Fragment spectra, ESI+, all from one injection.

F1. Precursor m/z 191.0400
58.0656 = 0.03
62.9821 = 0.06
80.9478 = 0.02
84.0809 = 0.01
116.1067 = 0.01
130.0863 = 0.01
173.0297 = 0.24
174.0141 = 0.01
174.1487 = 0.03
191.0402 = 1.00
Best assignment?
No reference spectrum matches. Formula: undetermined. Mass differences fit H2O to 173.0297. tR 17 s.

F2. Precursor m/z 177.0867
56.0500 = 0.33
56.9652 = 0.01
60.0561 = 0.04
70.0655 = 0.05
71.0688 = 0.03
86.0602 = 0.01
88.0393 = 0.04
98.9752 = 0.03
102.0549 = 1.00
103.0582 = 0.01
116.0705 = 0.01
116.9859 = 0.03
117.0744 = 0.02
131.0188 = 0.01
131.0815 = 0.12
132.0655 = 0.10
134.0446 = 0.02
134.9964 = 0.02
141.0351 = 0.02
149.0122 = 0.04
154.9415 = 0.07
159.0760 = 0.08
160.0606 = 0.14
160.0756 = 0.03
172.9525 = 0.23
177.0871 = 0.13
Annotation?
[M+H]+ of C6H12N2O4; best candidate, uncertain: Ethylenediaminediacetic acid, O=C(O)CNCCNCC(=O)O. tR 24 s.
Chance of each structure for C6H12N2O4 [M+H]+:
Ethylenediaminediacetic acid, O=C(O)CNCCNCC(=O)O, p=0.70
2-[2-aminoethyl(carboxymethyl)amino]acetic acid, NCCN(CC(=O)O)CC(=O)O, p=0.11
something else, p=0.19
Peaks:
m/z 177.0871 precursor
m/z 160.0606 C6H10NO4+
m/z 159.0760 C6H11N2O3+
m/z 132.0655 C5H10NO3+
m/z 131.0815 C5H11N2O2+
m/z 102.0549 C4H8NO2+
m/z 70.0655 C4H8N+
m/z 56.0500 C3H6N+

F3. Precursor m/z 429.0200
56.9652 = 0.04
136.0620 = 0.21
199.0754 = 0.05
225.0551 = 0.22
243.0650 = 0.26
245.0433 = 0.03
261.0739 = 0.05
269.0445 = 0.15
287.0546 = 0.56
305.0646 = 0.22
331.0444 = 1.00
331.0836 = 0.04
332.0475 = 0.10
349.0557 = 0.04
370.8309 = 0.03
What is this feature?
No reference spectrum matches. Formula: undetermined. Mass differences fit H3PO4 to 331.0444. Low-mass fragments fit 136.0620 C5H6N5+. Possible markers: 136.0620 (protonated adenine). tR 26 s.

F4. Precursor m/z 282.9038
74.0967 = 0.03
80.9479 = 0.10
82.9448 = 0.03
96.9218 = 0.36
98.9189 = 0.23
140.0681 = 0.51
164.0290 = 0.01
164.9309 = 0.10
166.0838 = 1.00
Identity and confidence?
Likely inorganic or metal-containing ion. This scan alone may not settle the call. tR 15 s.

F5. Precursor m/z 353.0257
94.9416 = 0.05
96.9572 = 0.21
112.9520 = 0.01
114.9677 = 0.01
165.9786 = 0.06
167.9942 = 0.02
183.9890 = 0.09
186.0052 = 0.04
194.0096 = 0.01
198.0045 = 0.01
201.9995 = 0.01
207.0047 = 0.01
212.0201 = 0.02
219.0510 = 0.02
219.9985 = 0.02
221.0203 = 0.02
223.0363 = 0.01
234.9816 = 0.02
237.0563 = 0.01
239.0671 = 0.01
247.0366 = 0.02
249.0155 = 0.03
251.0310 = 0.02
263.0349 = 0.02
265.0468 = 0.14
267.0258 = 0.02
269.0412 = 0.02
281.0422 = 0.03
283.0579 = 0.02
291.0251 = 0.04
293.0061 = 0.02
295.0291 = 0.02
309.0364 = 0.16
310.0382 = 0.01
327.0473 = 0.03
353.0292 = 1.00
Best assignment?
Probably not a sample metabolite as such: calcium adduct ion, CaC10H14N2O8Na+. tR 20 s.

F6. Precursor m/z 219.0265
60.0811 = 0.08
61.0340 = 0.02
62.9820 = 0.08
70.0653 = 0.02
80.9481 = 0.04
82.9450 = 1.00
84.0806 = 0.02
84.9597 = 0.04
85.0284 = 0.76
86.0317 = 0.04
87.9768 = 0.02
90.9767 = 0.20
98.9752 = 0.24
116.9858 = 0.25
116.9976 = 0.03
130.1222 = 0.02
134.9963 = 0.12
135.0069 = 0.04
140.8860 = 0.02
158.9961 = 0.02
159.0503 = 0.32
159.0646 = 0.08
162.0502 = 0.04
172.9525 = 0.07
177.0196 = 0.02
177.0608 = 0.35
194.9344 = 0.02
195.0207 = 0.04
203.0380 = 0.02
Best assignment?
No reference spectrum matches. Formula: undetermined. Low-mass fragments fit 85.0284 C4H5O2+. Possible markers: 85.0284 (the acylcarnitine marker). tR 18 s.

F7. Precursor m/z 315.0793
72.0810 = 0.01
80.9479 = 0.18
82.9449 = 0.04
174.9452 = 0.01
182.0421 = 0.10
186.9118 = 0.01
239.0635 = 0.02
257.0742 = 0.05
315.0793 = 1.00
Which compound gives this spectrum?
Likely EDTA, O=C(O)CN(CCN(CC(=O)O)CC(=O)O)CC(=O)O (C10H16N2O8, [M+Na]+). tR 15 s.

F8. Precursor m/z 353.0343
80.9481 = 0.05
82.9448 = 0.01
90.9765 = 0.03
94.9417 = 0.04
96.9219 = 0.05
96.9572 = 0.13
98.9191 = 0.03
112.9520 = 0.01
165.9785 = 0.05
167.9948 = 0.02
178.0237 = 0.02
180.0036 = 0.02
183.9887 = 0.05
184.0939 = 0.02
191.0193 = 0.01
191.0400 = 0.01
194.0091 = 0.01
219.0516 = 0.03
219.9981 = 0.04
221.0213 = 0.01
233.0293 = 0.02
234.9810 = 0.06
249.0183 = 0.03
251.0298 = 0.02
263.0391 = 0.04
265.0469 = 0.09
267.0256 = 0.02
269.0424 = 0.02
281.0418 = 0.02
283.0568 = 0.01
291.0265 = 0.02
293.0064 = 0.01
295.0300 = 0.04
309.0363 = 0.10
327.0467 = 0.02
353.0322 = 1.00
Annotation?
Likely metal adduct ion. tR 16 s.

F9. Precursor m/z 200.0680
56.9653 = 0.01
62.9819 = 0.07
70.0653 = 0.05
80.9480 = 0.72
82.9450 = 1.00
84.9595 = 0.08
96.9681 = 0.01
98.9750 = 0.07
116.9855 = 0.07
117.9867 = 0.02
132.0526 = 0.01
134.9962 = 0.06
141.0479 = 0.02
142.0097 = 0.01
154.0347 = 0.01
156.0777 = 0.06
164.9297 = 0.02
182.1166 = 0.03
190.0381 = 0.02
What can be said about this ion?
Best ion formula, uncertain: C7H15KNO3+. Another ion of the same compound would help confirm this. Some main peaks are unassigned, so the spectrum may be mixed. tR 17 s.

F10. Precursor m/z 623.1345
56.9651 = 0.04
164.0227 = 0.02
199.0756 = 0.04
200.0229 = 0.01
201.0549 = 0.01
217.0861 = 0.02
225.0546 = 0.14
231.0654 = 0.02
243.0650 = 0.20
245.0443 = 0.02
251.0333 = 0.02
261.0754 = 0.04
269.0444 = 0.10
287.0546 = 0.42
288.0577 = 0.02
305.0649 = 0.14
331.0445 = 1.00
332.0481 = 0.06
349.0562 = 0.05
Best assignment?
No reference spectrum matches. Formula candidates: C26H27N2O16+ (score 0.38, explains 91%). tR 25 s.

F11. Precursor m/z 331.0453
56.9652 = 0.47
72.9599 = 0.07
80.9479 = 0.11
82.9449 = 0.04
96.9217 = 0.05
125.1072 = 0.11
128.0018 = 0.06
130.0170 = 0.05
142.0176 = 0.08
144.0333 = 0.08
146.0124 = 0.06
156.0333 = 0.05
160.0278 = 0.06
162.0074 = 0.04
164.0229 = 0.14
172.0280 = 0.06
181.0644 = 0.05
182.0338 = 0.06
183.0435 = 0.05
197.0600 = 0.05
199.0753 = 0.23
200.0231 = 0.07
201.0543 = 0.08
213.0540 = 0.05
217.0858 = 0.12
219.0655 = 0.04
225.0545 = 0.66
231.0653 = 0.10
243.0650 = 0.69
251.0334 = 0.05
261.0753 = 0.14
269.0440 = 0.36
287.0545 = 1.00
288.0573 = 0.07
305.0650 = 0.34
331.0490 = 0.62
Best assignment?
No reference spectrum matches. Formula: undetermined. Mass differences fit CO2 to 287.0545. Low-mass fragments fit 125.1072 C7H13N2+. tR 19 s.

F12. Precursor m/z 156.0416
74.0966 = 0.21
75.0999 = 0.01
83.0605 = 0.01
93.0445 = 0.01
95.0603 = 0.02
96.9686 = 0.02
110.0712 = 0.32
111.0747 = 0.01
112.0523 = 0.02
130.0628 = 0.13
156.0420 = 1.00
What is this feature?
Likely inorganic or metal-containing ion. This scan alone may not settle the call. tR 14 s.

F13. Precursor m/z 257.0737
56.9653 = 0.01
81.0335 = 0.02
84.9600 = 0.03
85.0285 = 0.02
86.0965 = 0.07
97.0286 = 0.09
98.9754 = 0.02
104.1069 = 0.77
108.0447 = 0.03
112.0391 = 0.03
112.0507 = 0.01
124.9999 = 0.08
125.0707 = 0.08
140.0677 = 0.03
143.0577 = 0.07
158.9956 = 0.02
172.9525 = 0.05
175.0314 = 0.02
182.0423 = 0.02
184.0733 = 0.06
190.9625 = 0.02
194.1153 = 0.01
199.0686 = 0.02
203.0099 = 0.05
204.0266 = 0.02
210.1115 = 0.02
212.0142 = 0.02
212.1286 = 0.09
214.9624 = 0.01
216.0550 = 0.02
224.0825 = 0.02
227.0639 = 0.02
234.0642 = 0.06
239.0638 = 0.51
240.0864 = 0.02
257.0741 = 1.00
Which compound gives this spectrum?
Best ion formula, uncertain: C8H14N2NaO6+. tR 23 s.
Chance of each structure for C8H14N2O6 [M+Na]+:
Ethylenediaminetriacetic acid, O=C(O)CNCCN(CC(=O)O)CC(=O)O, p=0.43
something else, p=0.57
Peaks:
m/z 257.0741 precursor
m/z 239.0638 C8H12N2NaO5+
m/z 140.0677 C5H11NNaO2+
m/z 125.0707 C6H9N2O+
m/z 104.1069 C5H14NO+
m/z 97.0286 C5H5O2+
m/z 86.0965 C5H12N+

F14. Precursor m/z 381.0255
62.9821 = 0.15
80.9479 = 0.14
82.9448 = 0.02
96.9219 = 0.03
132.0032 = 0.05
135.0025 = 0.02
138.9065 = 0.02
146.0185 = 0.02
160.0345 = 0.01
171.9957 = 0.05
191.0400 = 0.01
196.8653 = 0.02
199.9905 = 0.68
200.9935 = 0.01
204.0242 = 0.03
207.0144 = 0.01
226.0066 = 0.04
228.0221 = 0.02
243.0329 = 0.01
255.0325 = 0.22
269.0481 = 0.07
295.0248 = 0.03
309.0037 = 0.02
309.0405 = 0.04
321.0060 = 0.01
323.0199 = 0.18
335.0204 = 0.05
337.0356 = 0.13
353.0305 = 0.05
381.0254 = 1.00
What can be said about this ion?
Best ion formula, uncertain: C14H10ClF4N2O4+. tR 17 s.
Chance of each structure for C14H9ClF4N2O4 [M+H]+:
flufenpyr, Cc1c(C(F)(F)F)cnn(-c2cc(OCC(=O)O)c(Cl)cc2F)c1=O, p=0.23
something else, p=0.77
Peaks:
m/z 381.0254 precursor
m/z 353.0305 C13H10ClF4N2O3+
m/z 337.0356 C13H10ClF4N2O2+
m/z 335.0204 C13H8ClF4N2O2+
m/z 323.0199 C12H8ClF4N2O2+
m/z 309.0405 C12H10ClF4N2O+
m/z 255.0325 C11H9ClFN2O2+

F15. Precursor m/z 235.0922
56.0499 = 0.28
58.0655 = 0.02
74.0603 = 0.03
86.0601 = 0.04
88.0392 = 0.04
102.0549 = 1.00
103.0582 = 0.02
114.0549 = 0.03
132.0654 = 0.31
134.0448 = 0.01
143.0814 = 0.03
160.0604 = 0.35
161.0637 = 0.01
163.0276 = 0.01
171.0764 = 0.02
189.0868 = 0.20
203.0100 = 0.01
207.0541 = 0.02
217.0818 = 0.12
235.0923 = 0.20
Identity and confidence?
Likely Ethylenediaminetriacetic acid, O=C(O)CNCCN(CC(=O)O)CC(=O)O (C8H14N2O6, [M+H]+). Class: Carboxylic acids and derivatives. tR 22 s.
Chance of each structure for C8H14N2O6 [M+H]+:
Ethylenediaminetriacetic acid, O=C(O)CNCCN(CC(=O)O)CC(=O)O, p=0.71
something else, p=0.29
Peaks:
m/z 235.0923 precursor
m/z 217.0818 C8H13N2O5+
m/z 189.0868 C7H13N2O4+
m/z 160.0604 C6H10NO4+ (*CCN(CC(=O)O)CC(=O)O)
m/z 132.0654 C5H10NO3+
m/z 102.0549 C4H8NO2+ (*CCNCC(=O)O)
m/z 88.0392 C3H6NO2+
m/z 56.0499 C3H6N+

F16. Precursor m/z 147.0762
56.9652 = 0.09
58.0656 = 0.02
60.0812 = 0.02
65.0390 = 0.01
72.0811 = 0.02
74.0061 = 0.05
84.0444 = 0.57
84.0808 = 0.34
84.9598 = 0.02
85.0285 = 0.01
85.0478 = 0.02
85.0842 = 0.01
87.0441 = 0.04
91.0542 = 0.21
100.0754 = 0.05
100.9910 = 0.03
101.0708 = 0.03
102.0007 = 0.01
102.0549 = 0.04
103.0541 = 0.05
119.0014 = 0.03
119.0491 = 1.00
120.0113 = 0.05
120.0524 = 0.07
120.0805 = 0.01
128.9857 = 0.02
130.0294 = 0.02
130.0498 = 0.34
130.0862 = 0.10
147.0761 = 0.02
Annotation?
The ion is C5H11N2O3+. tR 21 s.

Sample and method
Organism: Homo sapiens
Instrument: Q Exactive
Study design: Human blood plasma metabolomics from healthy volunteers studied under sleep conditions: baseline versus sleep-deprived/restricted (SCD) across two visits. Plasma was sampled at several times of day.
Clinical group: sleep deprivation
Method: C18 positive mode Q Exactive
Time: Visit2
Extract: methanol-water (4:1)
Material: blood plasma
Sampling clock time: 23:15
Project: ONR Primary - Human-Plasma
Keywords: GNPS, metabolomics, sleep, humans
MassIVE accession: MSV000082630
